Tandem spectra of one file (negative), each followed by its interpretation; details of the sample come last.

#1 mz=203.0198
MAJOR (above 25% of base peak): 69.035 [C4H5O-] 71.014 [C3H3O2-] 97.030 [C5H5O2-] 127.004 [C5H3O4- (C2H4O3 lost)] 203.020 [C7H7O7- precursor]. MINOR (below 25%): 55.019 [C3H3O-] 59.014 [C2H3O2-] 72.993 [C2HO3-] 79.019 [C5H3O-] 85.030 [C4H5O2-] 86.001 87.009 [C3H3O3-] 88.040 95.014 [C5H3O2-] 103.920 115.004 [C4H3O4- (C3H4O3 lost)] 141.020 [C6H5O4- (CH2O3 lost)] 160.040.
What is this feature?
Tentatively Daucic acid, O=C(O)C1=CC(O)C(O)C(C(=O)O)O1 (C7H8O7, [M-H]-). Energy setting: 27.5.
Candidates for C7H8O7 [M-H]-, with the chance of each: Daucic acid, O=C(O)C1=CC(O)C(O)C(C(=O)O)O1: 0.60 | O=C(O)CC(O)C1OC(=O)C(O)=C1O: 0.04 | not listed: 0.36

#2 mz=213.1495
MAJOR (above 25% of base peak): 183.139 [C11H19O2- (CH2O lost)] 195.139 [C12H19O2- (H2O lost)] 213.149 [C12H21O3- precursor]. MINOR (below 25%): 93.035 135.082 137.097 [C9H13O- (C3H8O2 lost)] 177.128 184.142 196.143 211.134.
Identity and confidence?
Likely formula C12H22O3 ([M-H]-, ion C12H21O3-). Energy setting: 27.5.

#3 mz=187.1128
MAJOR (above 25% of base peak): 125.097 171.082 [C12H11O- (CH4 lost)] 187.113 [C13H15O- precursor]. MINOR (below 25%): 57.034 [C3H5O-] 59.014 65.040 97.066 [C6H9O- (C7H6 lost)] 105.071 [C8H9- (C5H6O lost)] 121.066 [C8H9O- (C5H6 lost)] 123.082 [C8H11O- (C5H4 lost)] 131.050 143.107 145.087 145.102 [C11H13- (C2H2O lost)] 147.081 157.065 [C11H9O- (C2H6 lost)] 169.103 172.085.
Identity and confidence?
Likely formula C13H16O ([M-H]-, ion C13H15O-). Energy setting: 27.5.

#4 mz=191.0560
MAJOR (above 25% of base peak): 85.030 [C4H5O2-] 87.009 [C3H3O3-] 111.009 [C5H3O3- (C2H8O3 lost)] 191.056 [C7H11O6- precursor]. MINOR (below 25%): 57.034 [C3H5O-] 59.014 [C2H3O2-] 67.019 [C4H3O-] 71.014 [C3H3O2-] 73.029 83.050 93.034 [C6H5O- (CH6O5 lost)] 99.009 99.045 109.030 111.045 [C6H7O2- (CH4O4 lost)] 127.040 [C6H7O3- (CH2O2 + H2O lost)] 129.020 [C5H5O4- (C2H6O2 lost)] 171.030.
What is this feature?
Tentatively Quinic acid, O=C(O)C1(O)CC(O)C(O)C(O)C1 (C7H12O6, [M-H]-). The call may need more than this one scan. Energy setting: 27.5.
Candidates for C7H12O6 [M-H]-, with the chance of each: Quinic acid, O=C(O)C1(O)CC(O)C(O)C(O)C1: 0.55 | not listed: 0.45

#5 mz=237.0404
MAJOR (above 25% of base peak): 121.030 [C7H5O2-]. MINOR (below 25%): 71.014 [C3H3O2-] 93.035 115.004 [C4H3O4-] 122.033 135.045.
Annotation?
Tentatively 2-(benzoyloxy)butanedioic acid, O=C(O)CC(OC(=O)c1ccccc1)C(=O)O (C11H10O6, [M-H]-). Energy setting: 27.5.
Candidates for C11H10O6 [M-H]-, with the chance of each: 2-(benzoyloxy)butanedioic acid, O=C(O)CC(OC(=O)c1ccccc1)C(=O)O: 0.70 | not listed: 0.30

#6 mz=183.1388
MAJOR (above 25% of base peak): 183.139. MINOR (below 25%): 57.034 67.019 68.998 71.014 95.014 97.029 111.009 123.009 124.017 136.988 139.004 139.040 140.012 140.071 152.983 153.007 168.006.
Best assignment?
Low-mass fragments fit 97.029 C5H5O2-, 71.014 C3H3O2-, 67.019 C4H3O-, 57.034 C3H5O-. Energy setting: 27.5.

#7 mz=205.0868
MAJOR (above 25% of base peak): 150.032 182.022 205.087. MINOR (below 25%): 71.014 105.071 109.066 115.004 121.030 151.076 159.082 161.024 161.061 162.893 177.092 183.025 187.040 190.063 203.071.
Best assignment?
Composition C12H13O3-; not identified further. Energy setting: 27.5.

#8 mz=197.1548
MAJOR (above 25% of base peak): 97.066 [C6H9O-] 165.129 [C11H17O- (CH4O lost)]. MINOR (below 25%): 57.034 61.988 81.035 83.050 [C5H7O-] 95.050 [C6H7O-] 109.066 111.082 [C7H11O- (C5H10O lost)] 116.929 147.118 149.097 160.842 162.839 163.113 [C11H15O- (CH6O lost)] 166.132 182.022 197.155 [C12H21O2- precursor].
Which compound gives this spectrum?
Probably FA 11:1 methyl ester, C12H22O2, as [M-H]-. Energy setting: 27.5.

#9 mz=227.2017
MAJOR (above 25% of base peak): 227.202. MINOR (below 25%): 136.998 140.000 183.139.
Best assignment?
Likely formula C14H28O2 ([M-H]-, ion C14H27O2-). Energy setting: 27.5.

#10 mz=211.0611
MAJOR (above 25% of base peak): 123.045 [C7H7O2- (C3H4O3 lost)]. MINOR (below 25%): 72.993 [C2HO3-] 93.035 95.050 121.029 122.037 124.049 165.056 211.061 [C10H11O5- precursor].
What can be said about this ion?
Tentatively methyl (2R)-3-(3,4-dihydroxyphenyl)-2-hydroxypropanoate, COC(=O)C(O)Cc1ccc(O)c(O)c1 (C10H12O5, [M-H]-). Energy setting: 27.5.
Candidates for C10H12O5 [M-H]-, with the chance of each: methyl (2R)-3-(3,4-dihydroxyphenyl)-2-hydroxypropanoate, COC(=O)C(O)Cc1ccc(O)c(O)c1: 0.64 | methyl 3-(2,5-dihydroxyphenyl)-2-hydroxypropanoate, COC(=O)C(O)Cc1cc(O)ccc1O: 0.04 | not listed: 0.32

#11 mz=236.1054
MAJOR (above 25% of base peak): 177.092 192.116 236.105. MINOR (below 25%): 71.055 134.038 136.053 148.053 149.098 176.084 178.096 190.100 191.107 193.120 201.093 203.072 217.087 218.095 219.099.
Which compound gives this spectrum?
Precursor loses H2O to 218.095, CO2 to 192.116. Energy setting: 27.5.

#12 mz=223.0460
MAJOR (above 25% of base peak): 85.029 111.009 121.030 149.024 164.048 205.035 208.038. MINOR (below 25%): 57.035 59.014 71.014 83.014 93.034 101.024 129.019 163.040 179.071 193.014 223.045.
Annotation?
Precursor loses H2O to 205.035. Low-mass fragments fit 129.019 C5H5O4-, 101.024 C4H5O3-, 85.029 C4H5O2-, 83.014 C4H3O2-, 71.014 C3H3O2-, 59.014 C2H3O2-, 57.035 C3H5O-. Energy setting: 27.5.

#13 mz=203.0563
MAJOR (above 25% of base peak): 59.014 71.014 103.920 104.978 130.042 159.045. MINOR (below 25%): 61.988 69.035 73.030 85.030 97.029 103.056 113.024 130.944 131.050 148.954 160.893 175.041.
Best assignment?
Composition C8H11O6-; not identified further. Much of the strong signal is not assigned to this ion. Energy setting: 27.5.

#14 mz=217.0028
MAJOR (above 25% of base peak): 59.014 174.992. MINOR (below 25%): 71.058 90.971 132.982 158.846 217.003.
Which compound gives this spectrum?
Precursor loses C2H2O to 174.992. Low-mass fragments fit 59.014 C2H3O2-. Energy setting: 27.5.

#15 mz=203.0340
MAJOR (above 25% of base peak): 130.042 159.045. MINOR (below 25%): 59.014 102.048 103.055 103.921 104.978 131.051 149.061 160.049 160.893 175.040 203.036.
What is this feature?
Precursor loses CO2 to 159.045. Low-mass fragments fit 103.055 C8H7-. Energy setting: 27.5.

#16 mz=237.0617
MAJOR (above 25% of base peak): 87.009 [C3H3O3-]. MINOR (below 25%): 57.034 59.014 [C2H3O2-] 71.014 75.009 [C2H3O3-] 85.030 88.012 89.024 101.024 129.020 [C5H5O4-] 154.906 237.061 [C8H13O8- precursor].
Identity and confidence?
Tentatively O=C(O)C(=O)CC(O)C(O)C(O)C(O)CO (C8H14O8, [M-H]-). Energy setting: 27.5.
Candidates for C8H14O8 [M-H]-, with the chance of each: O=C(O)C(=O)CC(O)C(O)C(O)C(O)CO: 0.51 | 3-Deoxy-manno-oct-2-ulosonic acid, O=C(O)C1(O)CC(O)C(O)C(C(O)CO)O1: 0.26 | not listed: 0.23

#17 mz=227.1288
MAJOR (above 25% of base peak): 183.139 [C11H19O2- (CO2 lost)]. MINOR (below 25%): 111.082 165.128 [C11H17O- (CH2O3 lost)] 184.142 209.118 227.129 [C12H19O4- precursor].
What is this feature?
A weak lead: FA 12:2;O2, C12H20O4, [M-H]-. Energy setting: 27.5.

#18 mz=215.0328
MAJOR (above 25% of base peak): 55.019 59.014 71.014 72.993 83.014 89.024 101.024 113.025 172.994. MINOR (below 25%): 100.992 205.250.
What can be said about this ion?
Low-mass fragments fit 113.025 C5H5O3-, 101.024 C4H5O3-, 89.024 C3H5O3-, 83.014 C4H3O2-, 72.993 C2HO3-, 71.014 C3H3O2-, 59.014 C2H3O2-, 55.019 C3H3O-. Commonly read as 113.025 (hexuronic acid or hexose fragment), 89.024 (lactate), though other structures fit. Energy setting: 27.5.

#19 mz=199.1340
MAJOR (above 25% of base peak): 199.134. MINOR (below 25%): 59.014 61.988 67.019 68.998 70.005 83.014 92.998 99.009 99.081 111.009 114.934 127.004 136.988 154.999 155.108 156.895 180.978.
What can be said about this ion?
Composition C11H19O3-; not identified further. Energy setting: 27.5.

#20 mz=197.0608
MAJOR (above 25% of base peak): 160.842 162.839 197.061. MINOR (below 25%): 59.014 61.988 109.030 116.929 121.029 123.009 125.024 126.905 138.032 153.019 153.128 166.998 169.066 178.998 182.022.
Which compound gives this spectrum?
Best ion formula, uncertain: C13H9O2-. Much of the strong signal is not assigned to this ion. Energy setting: 27.5.

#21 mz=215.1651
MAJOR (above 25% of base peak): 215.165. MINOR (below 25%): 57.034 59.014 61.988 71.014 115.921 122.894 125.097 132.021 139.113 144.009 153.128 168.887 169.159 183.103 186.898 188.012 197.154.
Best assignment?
Best ion formula, uncertain: C12H23O3-. Energy setting: 27.5.

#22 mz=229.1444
MAJOR (above 25% of base peak): 167.144 [C11H19O- (CH2O3 lost)] 211.134 [C12H19O3- (H2O lost)] 229.144 [C12H21O4- precursor]. MINOR (below 25%): 99.926 165.128 168.147 174.032 185.155 206.022 212.138 214.027.
Which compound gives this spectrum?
Tentatively Dodecanedioic acid, O=C(O)CCCCCCCCCCC(=O)O or a related isomer (C12H22O4, [M-H]-). Likely class: Fatty Acyls. Energy setting: 27.5.
Candidates for C12H22O4 [M-H]-, with the chance of each: Dodecanedioic acid, O=C(O)CCCCCCCCCCC(=O)O: 0.56 | not listed: 0.44

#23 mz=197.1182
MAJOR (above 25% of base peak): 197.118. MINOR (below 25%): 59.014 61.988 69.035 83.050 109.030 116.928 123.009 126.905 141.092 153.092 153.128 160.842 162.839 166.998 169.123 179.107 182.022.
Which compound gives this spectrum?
Composition C11H17O3-; not identified further. Energy setting: 27.5.

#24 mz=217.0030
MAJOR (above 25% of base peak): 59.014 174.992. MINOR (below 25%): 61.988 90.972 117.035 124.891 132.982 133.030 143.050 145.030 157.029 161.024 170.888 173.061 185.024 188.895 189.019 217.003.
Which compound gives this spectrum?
Precursor loses C2H2O to 174.992. Low-mass fragments fit 59.014 C2H3O2-. Energy setting: 27.5.

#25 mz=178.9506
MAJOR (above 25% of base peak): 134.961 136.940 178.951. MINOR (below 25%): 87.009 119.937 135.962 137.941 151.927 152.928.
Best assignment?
Reads as inorganic or metal-containing ion. Energy setting: 27.5.

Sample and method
Organism listed for the study: Ficus carica
Acquired on: Q Exactive
Study: Reference metabolome of Ficus carica, several tissues, redundant spectra removed
